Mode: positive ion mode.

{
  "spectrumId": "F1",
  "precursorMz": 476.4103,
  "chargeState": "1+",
  "peaks": [[81.0707, 6.0, "C6H9+"], [85.1021, 6.6, "C6H13+"], [95.0865, 9.2, "C7H11+"], [97.1019, 5.5, "C7H13+"], [151.0753, 17.7, "C9H11O2+"], [165.0931, 8.1], [167.0703, 98.3, "C9H11O3+"], [168.0761, 8.8], [179.0720, 2.8], [181.0875, 3.5], [189.0937, 9.4], [193.0887, 9.5], [203.1096, 7.0], [207.1049, 14.3], [217.1263, 3.3], [221.1208, 8.2], [235.1358, 2.7], [413.3496, 6.9], [431.3521, 100.0, "C28H47O3+ (loss of C2H7N)"], [432.3544, 41.8], [433.3676, 6.7, "C28H49O3+ (loss of C2H5N)"], [476.4158, 5.5]]
}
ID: Tentative composition C30H54NO3+. The call may need more than this one scan. Retention time: 400 s.

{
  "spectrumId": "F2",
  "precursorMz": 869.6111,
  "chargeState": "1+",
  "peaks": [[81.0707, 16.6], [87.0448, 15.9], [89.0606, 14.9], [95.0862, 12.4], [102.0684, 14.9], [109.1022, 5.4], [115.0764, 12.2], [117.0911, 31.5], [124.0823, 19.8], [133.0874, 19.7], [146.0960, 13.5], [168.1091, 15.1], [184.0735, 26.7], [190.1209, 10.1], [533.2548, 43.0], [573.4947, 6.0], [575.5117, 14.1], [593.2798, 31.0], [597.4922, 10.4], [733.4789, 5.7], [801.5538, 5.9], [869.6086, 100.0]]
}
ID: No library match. No confident formula. By mass alone: 146.0960 C10H12N+, 117.0911 C6H13O2+, 95.0862 C7H11+, 87.0448 C4H7O2+, 81.0707 C6H9+. Retention time: 402 s.

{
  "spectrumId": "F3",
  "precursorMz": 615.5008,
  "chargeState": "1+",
  "peaks": [[79.0551, 26.8, "C6H7+"], [81.0700, 100.0, "C6H9+"], [83.0863, 28.8, "C6H11+"], [87.0447, 30.9, "C4H7O2+"], [89.0597, 82.5], [93.0698, 43.9, "C7H9+"], [95.0856, 83.0, "C7H11+"], [97.1021, 28.3, "C7H13+"], [102.0684, 36.7], [103.0389, 77.1, "C4H7O3+"], [107.0865, 31.7, "C8H11+"], [109.1011, 49.4, "C8H13+"], [117.0911, 50.1, "C6H13O2+"], [119.0866, 32.1, "C9H11+"], [121.1010, 50.1, "C9H13+"], [133.0861, 57.2], [135.1182, 33.8], [147.0671, 28.1], [149.1344, 26.4], [177.1148, 32.8], [447.3539, 29.2], [615.4985, 77.0, "C39H67O5+ (precursor)"]]
}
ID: Tentative composition C39H67O5+. Retention time: 387 s.

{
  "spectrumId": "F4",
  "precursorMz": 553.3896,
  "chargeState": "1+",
  "peaks": [[263.1978, 4.5, "C15H28NaO2+"], [313.1801, 100.0, "C15H30NaO3S+"], [314.1832, 19.8], [315.1782, 4.0], [553.3893, 47.3, "C30H58NaO5S+ (precursor)"]]
}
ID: C30H58NaO5S+; most likely C30H58O5S as [M+Na]+. No structure assigned. Retention time: 397 s.
Candidates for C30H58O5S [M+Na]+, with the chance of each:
  Didodecyl 3,3'-sulphinylbispropionate, CCCCCCCCCCCCOC(=O)CC[S+]([O-])CCC(=O)OCCCCCCCCCCCC, p=0.37
  other, p=0.63

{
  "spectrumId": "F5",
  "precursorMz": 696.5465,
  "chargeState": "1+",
  "peaks": [[81.0701, 6.3, "C6H9+"], [89.0598, 5.0], [93.0699, 4.0, "C7H9+"], [94.0652, 4.7, "C6H8N+"], [95.0856, 6.4, "C7H11+"], [102.0676, 3.9], [107.0857, 4.3, "C8H11+"], [109.1013, 3.0], [117.0911, 4.5, "C6H13O2+"], [119.0857, 11.2, "C9H11+"], [121.1013, 4.8, "C9H13+"], [133.0860, 4.0], [245.2265, 4.3, "C18H29+"], [250.2533, 6.7, "C17H32N+"], [262.2527, 100.0, "C18H32N+"], [263.2562, 23.2], [272.2586, 3.3], [280.2634, 5.6, "C18H34NO+"], [516.4778, 15.6, "C34H62NO2+"], [517.4813, 7.1], [518.4919, 5.5, "C34H64NO2+"], [534.4893, 3.4]]
}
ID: Tentatively the lipid HexCer 34:3;O2 (C40H73NO8, [M+H]+). Retention time: 380 s.

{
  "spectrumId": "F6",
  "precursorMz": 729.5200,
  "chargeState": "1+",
  "peaks": [[80.0546, 33.8], [81.0700, 62.1, "C6H9+"], [87.0442, 30.1, "C4H7O2+"], [89.0597, 43.4], [93.0700, 18.2, "C7H9+"], [95.0856, 50.3, "C7H11+"], [102.0675, 60.8], [109.1012, 28.4, "C8H13+"], [117.0910, 46.2, "C6H13O2+"], [124.0807, 46.7], [133.0859, 43.0], [146.0937, 43.3], [168.1069, 38.0], [169.0261, 21.4, "C4H10O5P+"], [177.1120, 26.2], [190.1198, 32.8], [447.3547, 16.3], [575.5034, 41.7, "C37H67O4+"], [599.5034, 60.3], [600.5068, 68.5], [601.5172, 100.0], [602.5206, 25.6]]
}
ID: Tentative composition C39H74N2O8P+. Another ion of the same compound would help confirm this. Retention time: 393 s.

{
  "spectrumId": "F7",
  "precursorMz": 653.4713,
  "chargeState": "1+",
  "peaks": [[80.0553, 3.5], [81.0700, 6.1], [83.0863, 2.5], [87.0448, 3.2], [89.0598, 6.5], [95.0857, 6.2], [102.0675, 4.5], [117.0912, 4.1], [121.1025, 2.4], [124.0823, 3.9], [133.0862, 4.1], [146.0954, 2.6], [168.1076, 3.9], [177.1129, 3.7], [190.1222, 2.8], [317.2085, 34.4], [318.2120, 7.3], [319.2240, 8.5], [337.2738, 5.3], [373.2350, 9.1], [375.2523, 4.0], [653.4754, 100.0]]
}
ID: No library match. No confident formula. By mass alone: 133.0862 C6H13O3+, 117.0912 C6H13O2+, 95.0857 C7H11+, 89.0598 C4H9O2+, 87.0448 C4H7O2+, 83.0863 C6H11+, 81.0700 C6H9+. Possible markers: 89.0598 (polyethylene glycol unit). Retention time: 383 s.

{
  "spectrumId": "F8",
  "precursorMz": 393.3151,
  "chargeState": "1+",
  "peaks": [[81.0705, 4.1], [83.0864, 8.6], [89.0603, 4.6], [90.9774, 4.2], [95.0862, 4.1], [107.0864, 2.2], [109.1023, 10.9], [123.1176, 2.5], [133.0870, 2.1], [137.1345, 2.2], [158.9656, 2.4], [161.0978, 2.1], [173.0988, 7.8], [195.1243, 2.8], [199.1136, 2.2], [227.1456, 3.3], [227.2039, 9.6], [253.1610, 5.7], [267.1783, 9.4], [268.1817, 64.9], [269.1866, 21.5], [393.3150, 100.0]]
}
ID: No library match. No confident formula. By mass alone: 95.0862 C7H11+, 89.0603 C4H9O2+, 81.0705 C6H9+. Retention time: 397 s.

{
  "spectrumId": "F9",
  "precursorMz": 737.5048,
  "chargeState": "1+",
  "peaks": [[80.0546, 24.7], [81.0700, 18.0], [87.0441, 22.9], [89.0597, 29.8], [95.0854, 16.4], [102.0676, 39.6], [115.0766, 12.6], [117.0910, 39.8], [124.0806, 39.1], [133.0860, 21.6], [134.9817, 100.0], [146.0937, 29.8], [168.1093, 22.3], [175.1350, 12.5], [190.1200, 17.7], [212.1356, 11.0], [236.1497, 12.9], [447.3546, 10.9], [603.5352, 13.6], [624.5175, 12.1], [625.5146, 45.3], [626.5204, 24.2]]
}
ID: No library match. No confident formula. By mass alone: 133.0860 C6H13O3+, 95.0854 C7H11+, 89.0597 C4H9O2+, 87.0441 C4H7O2+, 81.0700 C6H9+. Possible markers: 133.0860 (polyethylene glycol unit), 89.0597 (polyethylene glycol unit). Retention time: 402 s.

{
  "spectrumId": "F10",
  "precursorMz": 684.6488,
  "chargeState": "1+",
  "peaks": [[80.0546, 16.2], [87.0442, 16.4, "C4H7O2+"], [89.0598, 40.1], [95.0855, 12.7, "C7H11+"], [102.0676, 27.8], [115.0755, 10.7, "C6H11O2+"], [117.0910, 23.3, "C6H13O2+"], [124.0807, 18.4], [133.0859, 35.1], [146.0938, 18.8], [168.1069, 13.2], [177.1122, 22.1], [188.1032, 14.6], [252.2681, 12.0, "C17H34N+"], [264.2684, 45.6, "C18H34N+"], [265.2555, 11.7], [282.2786, 100.0, "C18H36NO+"], [283.2820, 22.9], [300.2890, 31.3, "C18H38NO2+"], [648.6298, 13.8, "C42H82NO3+ (loss of 2 H2O)"], [666.6399, 69.7, "C42H84NO4+ (loss of H2O)"], [667.6427, 39.5]]
}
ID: C42H86NO5+; most likely C42H85NO5 as [M+H]+. No structure assigned. Retention time: 395 s.

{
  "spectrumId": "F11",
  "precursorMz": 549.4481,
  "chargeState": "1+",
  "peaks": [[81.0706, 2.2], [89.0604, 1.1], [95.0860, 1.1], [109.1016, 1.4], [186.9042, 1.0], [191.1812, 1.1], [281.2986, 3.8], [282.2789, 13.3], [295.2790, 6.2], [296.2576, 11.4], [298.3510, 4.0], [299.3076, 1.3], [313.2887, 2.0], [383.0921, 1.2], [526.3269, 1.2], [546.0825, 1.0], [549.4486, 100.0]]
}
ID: The ion is C32H62NaO5+. A better scan would help confirm this. Retention time: 382 s.

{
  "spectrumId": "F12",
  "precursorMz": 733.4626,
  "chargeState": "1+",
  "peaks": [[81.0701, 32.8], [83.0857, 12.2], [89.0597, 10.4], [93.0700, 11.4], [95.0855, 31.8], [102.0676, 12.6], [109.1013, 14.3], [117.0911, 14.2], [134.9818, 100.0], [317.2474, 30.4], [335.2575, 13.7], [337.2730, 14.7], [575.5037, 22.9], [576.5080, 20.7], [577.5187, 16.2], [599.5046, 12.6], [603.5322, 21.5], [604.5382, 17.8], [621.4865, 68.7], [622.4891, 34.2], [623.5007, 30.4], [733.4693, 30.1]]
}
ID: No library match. No confident formula. By mass alone: 117.0911 C6H13O2+, 109.1013 C8H13+, 95.0855 C7H11+, 93.0700 C7H9+, 89.0597 C4H9O2+, 83.0857 C6H11+, 81.0701 C6H9+. Retention time: 384 s.

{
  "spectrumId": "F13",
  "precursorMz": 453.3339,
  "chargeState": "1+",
  "peaks": [[187.0365, 100.0, "C9H8NaO3+"], [188.0399, 9.9], [453.3336, 26.8, "C28H46NaO3+ (precursor)"]]
}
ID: Tentative composition C28H46NaO3+. Retention time: 399 s.
Candidates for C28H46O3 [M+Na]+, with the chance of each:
  Cc1c(O)cc2c(c1C=O)OC(C)(CCCC(C)CCCC(C)CCCC(C)C)CC2, p=0.11
  Cc1cc(O)c(C=O)c2c1OC(C)(CCCC(C)CCCC(C)CCCC(C)C)CC2, p=0.10
  CC(=O)c1c(O)ccc2c1OC(C)(CCCC(C)CCCC(C)CCCC(C)C)CC2, p=0.06
  CC(=O)c1cc2c(cc1O)OC(C)(CCCC(C)CCCC(C)CCCC(C)C)CC2, p=0.04
  other, p=0.69

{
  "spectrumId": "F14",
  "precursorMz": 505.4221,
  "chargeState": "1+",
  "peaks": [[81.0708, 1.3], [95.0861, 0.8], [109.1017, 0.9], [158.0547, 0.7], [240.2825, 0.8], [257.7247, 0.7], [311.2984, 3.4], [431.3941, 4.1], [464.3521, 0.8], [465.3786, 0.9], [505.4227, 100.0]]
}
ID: Tentative composition C30H58NaO4+. Another ion of the same compound would help confirm this. Retention time: 381 s.

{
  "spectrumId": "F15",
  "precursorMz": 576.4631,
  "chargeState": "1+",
  "peaks": [[77.0059, 4.7, "C2H5OS+"], [81.0701, 12.1, "C6H9+"], [83.0857, 8.0, "C6H11+"], [85.1012, 15.9, "C6H13+"], [89.0599, 3.3], [93.0700, 3.1], [95.0856, 15.2, "C7H11+"], [97.1012, 13.6, "C7H13+"], [105.0006, 100.0, "C3H5O2S+"], [106.0044, 3.3], [106.9973, 2.8], [109.1012, 7.4, "C8H13+"], [111.1169, 9.1, "C8H15+"], [123.0111, 8.3, "C3H7O3S+"], [123.1167, 4.0, "C9H15+"], [273.1883, 6.2, "C15H29O2S+"], [291.1977, 5.4, "C15H31O3S+"], [345.2102, 11.7], [346.2120, 3.3], [447.3457, 6.2], [531.4087, 7.7, "C30H59O5S+ (loss of C2H7N)"], [532.4094, 4.4]]
}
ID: C32H66NO5S+; most likely C32H62O5S as [M+NH4]+. No structure assigned. Retention time: 397 s.
Candidates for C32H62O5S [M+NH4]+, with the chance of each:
  CCCCCCCCCCCCCCOC(=O)CCS(=O)CCC(=O)OCCCCCCCCCCCC (in silico), p=0.19
  other, p=0.81

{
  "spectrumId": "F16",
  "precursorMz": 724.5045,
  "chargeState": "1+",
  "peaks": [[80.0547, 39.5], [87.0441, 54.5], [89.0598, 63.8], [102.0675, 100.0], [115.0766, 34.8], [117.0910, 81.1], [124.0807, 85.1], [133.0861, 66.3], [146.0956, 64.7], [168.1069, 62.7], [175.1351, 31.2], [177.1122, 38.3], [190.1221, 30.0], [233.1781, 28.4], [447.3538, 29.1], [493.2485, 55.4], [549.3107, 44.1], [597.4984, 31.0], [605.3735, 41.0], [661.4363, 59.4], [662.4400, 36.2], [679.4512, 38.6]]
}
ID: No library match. No confident formula. By mass alone: 133.0861 C6H13O3+, 89.0598 C4H9O2+, 87.0441 C4H7O2+. Possible markers: 133.0861 (polyethylene glycol unit), 89.0598 (polyethylene glycol unit). Retention time: 391 s.

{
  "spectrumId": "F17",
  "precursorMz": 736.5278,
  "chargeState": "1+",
  "peaks": [[80.0546, 12.0], [81.0707, 8.4, "C6H9+"], [87.0442, 10.6, "C4H7O2+"], [89.0597, 12.9], [95.0856, 8.1, "C7H11+"], [102.0675, 13.6], [115.0768, 6.4], [117.0910, 19.4, "C6H13O2+"], [124.0806, 13.6], [133.0862, 12.8], [134.9818, 36.7], [146.0938, 16.1], [168.1071, 10.4], [175.1332, 6.9, "C9H19O3+"], [177.1145, 8.4], [190.1227, 10.0, "C12H16NO+"], [212.1338, 7.1], [236.1488, 10.1], [623.5017, 8.0], [624.5032, 12.0], [625.5140, 17.2], [736.5301, 100.0, "C42H75NO7P+ (precursor)"]]
}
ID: Tentative composition C42H75NO7P+. Another ion of the same compound would help confirm this. Retention time: 386 s.

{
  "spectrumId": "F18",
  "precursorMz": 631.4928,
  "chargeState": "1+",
  "peaks": [[80.0551, 2.2], [81.0708, 3.9, "C6H9+"], [89.0597, 4.8], [95.0864, 4.2, "C7H11+"], [101.0719, 2.7], [102.0688, 2.9], [109.1022, 2.9], [117.0921, 2.8], [124.0810, 1.9], [133.0874, 3.4], [135.1174, 1.4, "C10H15+"], [177.1146, 1.2], [313.2781, 3.4], [318.2166, 2.3], [319.2229, 6.5, "C18H32NaO3+"], [320.2335, 1.2], [335.2630, 1.2], [337.2768, 1.2], [375.2511, 9.5, "C21H36NaO4+"], [376.2590, 1.5], [429.3308, 5.0], [631.4905, 100.0, "C37H68NaO6+ (precursor)"]]
}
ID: Tentative composition C37H68NaO6+. Retention time: 401 s.

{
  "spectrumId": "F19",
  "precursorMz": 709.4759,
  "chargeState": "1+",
  "peaks": [[81.0701, 17.2, "C6H9+"], [83.0857, 4.8, "C6H11+"], [85.1014, 4.6, "C6H13+"], [89.0598, 4.5], [93.0700, 4.6, "C7H9+"], [95.0856, 16.6, "C7H11+"], [102.0675, 9.8], [109.1013, 9.1, "C8H13+"], [117.0910, 5.5, "C6H13O2+"], [123.1170, 4.8, "C9H15+"], [124.0806, 7.3], [133.0859, 4.9], [134.9818, 100.0, "CH5NaO4P+"], [146.0937, 5.2], [168.1069, 4.3], [453.2367, 4.7, "C22H39NaO6P+"], [575.5034, 13.1], [576.5075, 8.0], [597.4858, 57.9], [598.4886, 28.4], [599.4995, 13.8, "C37H68NaO4+"], [709.4772, 21.0, "C38H71NaO8P+ (precursor)"]]
}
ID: Tentatively CCCCCC=CCC=CCCCCCCCCCC(=O)OC(COC(=O)CCCCCCCCCCCCC)COP(=O)(O)OC or a related isomer (C38H71O8P, [M+Na]+). Retention time: 388 s.
Candidates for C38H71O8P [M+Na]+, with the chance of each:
  CCCCCC=CCC=CCCCCCCCC(=O)OC(COC(=O)CCCCCCCCCCCCCCC)COP(=O)(O)OC, p=0.21
  CCCC=CCC=CCCCCCCCC(=O)OC(COC(=O)CCCCCCCCCCCCCCCCC)COP(=O)(O)OC, p=0.04
  CCCCCC=CCC=CCCCCCCCCCC(=O)OC(COC(=O)CCCCCCCCCCCCC)COP(=O)(O)OC, p=0.03
  CCCCCCC=CCC=CCCCCCCCC(=O)OC(COC(=O)CCCCCCCCCCCCCC)COP(=O)(O)OC, p=0.03
  other, p=0.69

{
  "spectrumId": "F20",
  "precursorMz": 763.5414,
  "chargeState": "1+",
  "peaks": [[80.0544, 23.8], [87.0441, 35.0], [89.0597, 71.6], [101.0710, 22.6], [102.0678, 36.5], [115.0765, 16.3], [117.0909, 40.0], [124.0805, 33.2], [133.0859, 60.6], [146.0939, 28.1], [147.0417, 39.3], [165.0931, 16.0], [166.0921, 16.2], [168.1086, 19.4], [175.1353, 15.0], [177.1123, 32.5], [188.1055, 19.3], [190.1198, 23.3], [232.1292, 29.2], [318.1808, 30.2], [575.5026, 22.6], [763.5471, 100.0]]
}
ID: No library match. No confident formula. By mass alone: 101.0710 C4H9N2O+, 89.0597 C4H9O2+, 87.0441 C4H7O2+. Possible markers: 89.0597 (polyethylene glycol unit). Retention time: 401 s.

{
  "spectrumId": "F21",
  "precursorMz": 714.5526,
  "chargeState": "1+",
  "peaks": [[79.0544, 3.0], [81.0700, 4.7, "C6H9+"], [93.0699, 4.0], [94.0651, 4.9, "C6H8N+"], [95.0855, 4.4, "C7H11+"], [107.0855, 3.4], [119.0855, 3.2], [121.1011, 4.8, "C9H13+"], [133.1011, 2.9], [135.1167, 3.4], [233.2265, 3.3], [245.2263, 4.2, "C18H29+"], [250.2528, 7.8, "C17H32N+"], [262.2526, 100.0, "C18H32N+"], [263.2562, 21.2], [272.2582, 4.4, "C16H34NO2+"], [280.2629, 7.2, "C18H34NO+"], [516.4774, 14.6, "C34H62NO2+"], [517.4802, 6.7], [518.4913, 3.8], [534.4878, 8.3, "C34H64NO3+"], [535.4910, 3.6]]
}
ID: Tentatively the lipid HexCer 34:2;O3 (C40H75NO9, [M+H]+). Retention time: 380 s.

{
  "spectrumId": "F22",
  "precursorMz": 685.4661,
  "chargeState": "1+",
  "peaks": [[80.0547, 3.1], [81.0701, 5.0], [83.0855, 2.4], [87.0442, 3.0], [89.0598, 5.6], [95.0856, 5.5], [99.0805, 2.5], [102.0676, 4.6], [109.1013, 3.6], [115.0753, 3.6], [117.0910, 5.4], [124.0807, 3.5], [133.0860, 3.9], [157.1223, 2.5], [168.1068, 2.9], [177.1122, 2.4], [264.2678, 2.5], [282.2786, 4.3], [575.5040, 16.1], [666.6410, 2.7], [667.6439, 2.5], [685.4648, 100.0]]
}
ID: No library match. No confident formula. By mass alone: 133.0860 C6H13O3+, 117.0910 C6H13O2+, 109.1013 C8H13+, 99.0805 C6H11O+, 95.0856 C7H11+, 89.0598 C4H9O2+, 87.0442 C4H7O2+, 83.0855 C6H11+, 81.0701 C6H9+. Possible markers: 133.0860 (polyethylene glycol unit), 89.0598 (polyethylene glycol unit). Retention time: 383 s.

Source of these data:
Organism: Zea mays
Mass spectrometer: Q-Exactive
Preparation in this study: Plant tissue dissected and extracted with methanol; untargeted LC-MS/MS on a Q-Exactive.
Material: corn plant tissue
Extract: methanol
Treatment: untreated control
Study: Corn-Bacillus Interaction V
Repository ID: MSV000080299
